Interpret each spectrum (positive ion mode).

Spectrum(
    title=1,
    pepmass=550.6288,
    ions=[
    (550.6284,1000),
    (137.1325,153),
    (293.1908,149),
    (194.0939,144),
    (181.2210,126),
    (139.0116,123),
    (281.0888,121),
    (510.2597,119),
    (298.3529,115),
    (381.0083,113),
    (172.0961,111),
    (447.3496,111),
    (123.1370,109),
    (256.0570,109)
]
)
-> Tentative composition C38H80N+. Much of the strong signal is not assigned to this ion. Observed at 11.8 min.

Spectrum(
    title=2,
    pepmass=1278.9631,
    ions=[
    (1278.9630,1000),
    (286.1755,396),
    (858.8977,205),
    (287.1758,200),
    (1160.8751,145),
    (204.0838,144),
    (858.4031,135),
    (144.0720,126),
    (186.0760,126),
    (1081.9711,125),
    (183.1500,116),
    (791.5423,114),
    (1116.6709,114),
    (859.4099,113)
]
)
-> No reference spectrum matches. No formula scored well. Observed at 3.7 min.

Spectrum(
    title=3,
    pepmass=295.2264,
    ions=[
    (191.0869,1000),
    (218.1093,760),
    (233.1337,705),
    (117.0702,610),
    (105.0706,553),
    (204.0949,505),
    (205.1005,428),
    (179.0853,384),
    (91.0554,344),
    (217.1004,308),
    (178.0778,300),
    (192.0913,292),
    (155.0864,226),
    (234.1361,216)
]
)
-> Tentative composition C18H31O3+. This ion alone may not settle the call. Much of the strong signal is not assigned to this ion. Observed at 4.9 min.

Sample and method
Organism: Homo sapiens
MS platform: maXis
Study design: Untargeted LC-MS metabolomics of human breast milk samples to detect maternal drugs and dietary compounds in milk. The runs are milk samples from mothers plus blanks; there is no experimental group design.
Run details: method: RPLC positive mode, maXis impact HD; material: breast milk
Title: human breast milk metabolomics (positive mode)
Tags: breast milk, prenatal, drugs
Repository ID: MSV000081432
